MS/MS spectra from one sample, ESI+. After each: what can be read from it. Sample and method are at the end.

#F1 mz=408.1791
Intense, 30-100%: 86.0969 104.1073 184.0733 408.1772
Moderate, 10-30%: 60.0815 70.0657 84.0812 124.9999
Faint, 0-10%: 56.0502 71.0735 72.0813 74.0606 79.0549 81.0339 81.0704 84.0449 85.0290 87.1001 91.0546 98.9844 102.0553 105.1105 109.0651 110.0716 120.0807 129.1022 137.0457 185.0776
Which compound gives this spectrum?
Low-mass fragments fit 110.0716 C5H8N3+, 109.0651 C7H9O+, 104.1073 C5H14NO+, 86.0969 C5H12N+, 84.0812 C5H10N+, 84.0449 C4H6NO+, 72.0813 C4H10N+, 70.0657 C4H8N+, 60.0815 C3H10N+. Eluted at 2.1 min.

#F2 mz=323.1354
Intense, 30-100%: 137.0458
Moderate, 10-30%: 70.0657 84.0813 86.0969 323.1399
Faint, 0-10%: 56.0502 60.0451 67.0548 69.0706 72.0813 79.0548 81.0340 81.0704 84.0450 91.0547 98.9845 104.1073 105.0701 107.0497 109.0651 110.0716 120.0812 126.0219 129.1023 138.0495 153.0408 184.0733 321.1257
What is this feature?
Low-mass fragments fit 110.0716 C5H8N3+, 109.0651 C7H9O+, 104.1073 C5H14NO+, 86.0969 C5H12N+, 84.0813 C5H10N+, 84.0450 C4H6NO+, 81.0704 C6H9+, 79.0548 C6H7+, 72.0813 C4H10N+, 70.0657 C4H8N+. Eluted at 2.1 min.

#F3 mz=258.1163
Intense, 30-100%: 67.0549 [C5H7+ loss of C7H13NO3S] 69.0705 [C5H9+ loss of C7H11NO3S] 70.0657 [C4H8N+ loss of C8H12O3S] 79.0548 [C6H7+ loss of C6H13NO3S] 81.0341 [C5H5O+ loss of C7H15NO2S] 81.0704 [C6H9+ loss of C6H11NO3S] 84.0813 [C5H10N+ loss of C7H10O3S] 85.0289 [C4H5O2+ loss of C8H15NOS] 86.0969 [C5H12N+ loss of C7H8O3S] 91.0546 [C7H7+ loss of C5H13NO3S] 93.0703 [C7H9+ loss of C5H11NO3S] 95.0859 [C7H11+ loss of C5H9NO3S] 102.0917 [C5H12NO+ loss of C7H8O2S] 104.1073 [C5H14NO+ loss of C7H6O2S] 137.0962 [C9H13O+ loss of C3H7NO2S] 152.0706 [C8H10NO2+ loss of C4H10OS] 158.0268 [C6H8NO2S+ loss of C6H12O] 180.0654 [C9H10NO3+ loss of C3H10S] 196.1329 [C11H18NO2+ loss of CH2OS] 240.0843 256.2634 258.1156 [precursor]
Moderate, 10-30%: 55.0549 [C4H7+] 84.0450 [C4H6NO+ loss of C8H14O2S] 105.0702 [C8H9+ loss of C4H11NO3S] 112.0217 [C5H6NS+ loss of C7H14O3] 208.0595 240.1587
Best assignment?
Best ion formula, uncertain: C12H20NO3S+. This ion alone may not settle the call. Eluted at 2.1 min.

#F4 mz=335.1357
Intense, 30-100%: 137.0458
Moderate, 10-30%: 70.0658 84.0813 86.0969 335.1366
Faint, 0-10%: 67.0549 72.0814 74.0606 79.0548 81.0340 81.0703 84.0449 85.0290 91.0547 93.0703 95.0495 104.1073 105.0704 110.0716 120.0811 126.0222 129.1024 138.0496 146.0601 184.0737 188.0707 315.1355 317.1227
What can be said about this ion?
Tentative formulas, best first: C15H19N4O5+ (97% of fragment height). Low-mass fragments fit 86.0969 C5H12N+, 84.0813 C5H10N+, 84.0449 C4H6NO+, 81.0340 C5H5O+, 72.0814 C4H10N+, 70.0658 C4H8N+. Eluted at 2.1 min.

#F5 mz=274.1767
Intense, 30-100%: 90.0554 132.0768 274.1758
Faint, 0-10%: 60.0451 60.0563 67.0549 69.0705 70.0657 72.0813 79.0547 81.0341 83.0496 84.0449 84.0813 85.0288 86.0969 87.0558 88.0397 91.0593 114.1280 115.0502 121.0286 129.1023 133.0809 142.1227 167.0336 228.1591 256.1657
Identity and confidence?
Tentative formulas, best first: C12H24N3O4+ (96% of fragment height). Top candidate: [M+H]+ of C12H23N3O4. If C12H24N3O4+: fragments: 142.1227 C8H16NO+, 132.0768 C4H10N3O2+, 90.0554 C3H8NO2+, 87.0558 C3H7N2O+, 86.0969 C5H12N+, 84.0813 C5H10N+. Eluted at 2.1 min.

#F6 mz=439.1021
Intense, 30-100%: 70.0657 [C4H8N+] 84.0813 [C5H10N+] 86.0969 [C5H12N+] 104.1073 [C5H14NO+] 184.0732 439.1014 [precursor]
Moderate, 10-30%: 72.0814 [C4H10N+] 81.0340 [C5H5O+] 84.0449 [C4H6NO+] 98.9845 [H4O4P+] 110.0715 [C5H8N3+] 120.0809 [C8H10N+] 125.0000 [C2H6O4P+] 129.1024 [C6H13N2O+] 136.0619 137.0458 172.0868 [C10H10N3+] 243.0876 341.1235 396.0946 [C16H19N3O7P+ loss of HNCO]
Faint, 0-10%: 56.0502 [C3H6N+] 74.0606 [C3H8NO+] 91.0546 [C7H7+] 102.0554 [C4H8NO2+] 136.0756 [C8H10NO+] 216.0767 [C11H10N3O2+] 359.1335 421.0910 [C17H18N4O7P+ loss of H2O]
Which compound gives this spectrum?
Best ion formula, uncertain: C17H20N4O8P+. Eluted at 2.1 min.
Structure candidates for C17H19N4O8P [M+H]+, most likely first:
48% Cc1cc2nc3c(O)nc(=O)nc-3n(CC(O)C(O)C3COP(=O)(O)O3)c2cc1C
52% none of these

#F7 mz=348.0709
Intense, 30-100%: 136.0618
Moderate, 10-30%: 70.0657 [C4H8N+] 84.0813 [C5H10N+] 86.0969 [C5H12N+]
Faint, 0-10%: 56.0502 60.0450 67.0549 69.0340 69.0704 72.0814 [C4H10N+] 79.0548 81.0340 81.0704 84.0448 [C4H6NO+] 85.0289 [C4H5O2+] 91.0546 93.0702 97.0288 [C5H5O2+] 104.1073 107.0497 110.0715 [C5H8N3+] 120.0810 129.1023 [C6H13N2O+] 137.0459 [C5H5N4O+] 137.0664 184.0736 346.2252 348.0703 [precursor]
Identity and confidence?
[M+H]+ of C10H14N5O7P, probably adenosine 5'-monophosphate, Nc1ncnc2c1ncn2C1OC(COP(=O)(O)O)C(O)C1O. Class: Purine nucleotides. Eluted at 2.1 min.
Structure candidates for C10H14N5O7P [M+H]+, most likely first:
76% adenosine 5'-monophosphate, Nc1ncnc2c1ncn2C1OC(COP(=O)(O)O)C(O)C1O
3% 2'-Adenylic acid, Nc1ncnc2c1ncn2C1OC(CO)C(O)C1OP(=O)(O)O
21% none of these

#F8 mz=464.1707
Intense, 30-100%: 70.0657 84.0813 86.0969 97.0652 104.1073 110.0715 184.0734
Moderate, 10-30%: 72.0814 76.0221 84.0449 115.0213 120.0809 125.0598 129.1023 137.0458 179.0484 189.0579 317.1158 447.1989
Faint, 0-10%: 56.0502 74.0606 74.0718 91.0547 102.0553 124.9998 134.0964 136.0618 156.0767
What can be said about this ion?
Low-mass fragments fit 156.0767 C6H10N3O2+, 134.0964 C9H12N+, 120.0809 C8H10N+, 110.0715 C5H8N3+, 104.1073 C5H14NO+, 102.0553 C4H8NO2+, 97.0652 C6H9O+, 91.0547 C7H7+, 86.0969 C5H12N+, 84.0813 C5H10N+, 84.0449 C4H6NO+, 74.0718 C2H8N3+, 74.0606 C3H8NO+, 72.0814 C4H10N+, 70.0657 C4H8N+, 56.0502 C3H6N+. Eluted at 2.1 min.

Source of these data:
Organism or sample type: Mus musculus
Mass spectrometer: Q Exactive
Preparation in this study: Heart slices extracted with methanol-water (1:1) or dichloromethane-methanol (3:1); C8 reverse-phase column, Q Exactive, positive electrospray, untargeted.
Sample metadata: extract: methanol-water (1:1); material: heart slices; latitude and longitude as deposited: 35.19 N, 97.44 W; method: C8 column, positive mode, Q Exactive
Dataset: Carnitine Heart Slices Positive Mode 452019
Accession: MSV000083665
